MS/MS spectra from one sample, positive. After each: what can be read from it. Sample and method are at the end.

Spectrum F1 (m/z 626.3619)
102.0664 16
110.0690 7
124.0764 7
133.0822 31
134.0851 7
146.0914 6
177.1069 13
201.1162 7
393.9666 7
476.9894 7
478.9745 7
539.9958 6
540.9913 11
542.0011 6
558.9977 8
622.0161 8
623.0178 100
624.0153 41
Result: Best ion formula, uncertain: C34H49N4O7+. The selected precursor is its M+1 isotope peak. Eluted at 5.1 min.

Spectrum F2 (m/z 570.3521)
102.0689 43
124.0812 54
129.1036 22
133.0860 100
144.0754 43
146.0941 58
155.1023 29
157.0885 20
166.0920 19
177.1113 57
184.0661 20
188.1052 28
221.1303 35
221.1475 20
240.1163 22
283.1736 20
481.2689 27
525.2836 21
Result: By mass alone: 144.0754 C5H10N3O2+. Eluted at 5.5 min.

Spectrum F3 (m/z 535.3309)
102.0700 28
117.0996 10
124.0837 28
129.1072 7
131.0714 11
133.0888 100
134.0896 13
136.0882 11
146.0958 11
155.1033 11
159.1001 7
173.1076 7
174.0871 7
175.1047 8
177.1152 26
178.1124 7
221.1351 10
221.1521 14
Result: By mass alone: 146.0958 C10H12N+. Eluted at 5.4 min.

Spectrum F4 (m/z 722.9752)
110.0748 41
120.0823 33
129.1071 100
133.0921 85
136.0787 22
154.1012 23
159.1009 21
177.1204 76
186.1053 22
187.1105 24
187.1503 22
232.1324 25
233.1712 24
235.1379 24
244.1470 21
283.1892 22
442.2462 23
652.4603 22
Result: Unassigned. Eluted at 5.3 min.

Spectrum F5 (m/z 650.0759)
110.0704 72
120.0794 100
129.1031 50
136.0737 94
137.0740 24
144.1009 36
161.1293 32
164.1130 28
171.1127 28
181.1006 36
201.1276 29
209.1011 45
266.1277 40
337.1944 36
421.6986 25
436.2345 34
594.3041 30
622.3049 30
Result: Not annotated. Eluted at 5.6 min.

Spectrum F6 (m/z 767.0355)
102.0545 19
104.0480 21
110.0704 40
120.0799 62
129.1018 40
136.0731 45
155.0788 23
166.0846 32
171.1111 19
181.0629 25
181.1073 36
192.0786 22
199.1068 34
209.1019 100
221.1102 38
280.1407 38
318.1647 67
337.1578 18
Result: By mass alone: 102.0545 C4H8NO2+. Eluted at 5.7 min.

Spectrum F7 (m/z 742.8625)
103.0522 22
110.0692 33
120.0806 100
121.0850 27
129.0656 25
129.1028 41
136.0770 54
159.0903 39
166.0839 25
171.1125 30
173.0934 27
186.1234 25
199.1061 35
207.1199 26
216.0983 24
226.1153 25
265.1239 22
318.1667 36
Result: No confident match or formula. Eluted at 5.7 min.

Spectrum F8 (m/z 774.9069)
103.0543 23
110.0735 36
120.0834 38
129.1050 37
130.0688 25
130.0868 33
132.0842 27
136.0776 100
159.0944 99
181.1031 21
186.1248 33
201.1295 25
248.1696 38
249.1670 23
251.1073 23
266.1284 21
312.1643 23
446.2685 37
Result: By mass alone: 130.0868 C6H12NO2+, 103.0543 C8H7+. Eluted at 5.5 min.

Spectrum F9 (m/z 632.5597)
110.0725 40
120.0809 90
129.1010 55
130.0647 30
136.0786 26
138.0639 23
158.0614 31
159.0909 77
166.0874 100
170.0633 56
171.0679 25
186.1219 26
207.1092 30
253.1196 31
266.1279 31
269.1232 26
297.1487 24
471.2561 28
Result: By mass alone: 130.0647 C9H8N+. Eluted at 5.8 min.

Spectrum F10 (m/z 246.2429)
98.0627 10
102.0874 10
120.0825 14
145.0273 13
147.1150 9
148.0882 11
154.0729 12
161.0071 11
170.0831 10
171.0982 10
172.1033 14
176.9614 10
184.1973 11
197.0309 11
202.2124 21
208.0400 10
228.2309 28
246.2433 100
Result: Best ion formula, uncertain: C14H32NO2+. Much of the strong signal is not assigned to this ion. Eluted at 5.9 min.

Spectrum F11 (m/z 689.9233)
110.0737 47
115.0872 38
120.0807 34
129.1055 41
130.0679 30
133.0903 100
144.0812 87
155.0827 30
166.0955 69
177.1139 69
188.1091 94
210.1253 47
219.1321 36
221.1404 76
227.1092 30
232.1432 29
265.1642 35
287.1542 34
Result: By mass alone: 144.0812 C10H10N+, 115.0872 C5H11N2O+. Eluted at 5.2 min.

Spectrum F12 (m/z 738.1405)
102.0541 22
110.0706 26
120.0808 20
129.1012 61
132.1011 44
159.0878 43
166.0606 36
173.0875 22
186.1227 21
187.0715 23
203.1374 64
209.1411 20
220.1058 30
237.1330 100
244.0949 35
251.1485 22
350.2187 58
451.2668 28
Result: By mass alone: 102.0541 C4H8NO2+. Eluted at 5.1 min.

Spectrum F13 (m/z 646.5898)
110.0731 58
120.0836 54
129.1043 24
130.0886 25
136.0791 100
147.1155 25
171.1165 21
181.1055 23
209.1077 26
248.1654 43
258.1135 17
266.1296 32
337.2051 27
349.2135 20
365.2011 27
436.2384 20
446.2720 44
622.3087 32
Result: By mass alone: 171.1165 C13H15+. Eluted at 5.5 min.

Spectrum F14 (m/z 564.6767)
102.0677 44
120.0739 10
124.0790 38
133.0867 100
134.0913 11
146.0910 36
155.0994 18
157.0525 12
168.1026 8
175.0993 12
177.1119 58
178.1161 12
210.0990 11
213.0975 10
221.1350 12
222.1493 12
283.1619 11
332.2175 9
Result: By mass alone: 146.0910 C5H12N3O2+. Eluted at 5.5 min.

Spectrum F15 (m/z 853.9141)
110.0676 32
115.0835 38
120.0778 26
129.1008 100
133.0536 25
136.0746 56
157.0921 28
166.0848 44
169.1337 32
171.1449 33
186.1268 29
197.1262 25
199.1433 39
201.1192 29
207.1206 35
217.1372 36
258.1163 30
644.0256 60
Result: No confident match or formula. Eluted at 5.8 min.

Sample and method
Organism: Homo sapiens
MS platform: maXis
Method: aqueous extract, maXis
Material: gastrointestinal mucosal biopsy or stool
Project: Human dataset
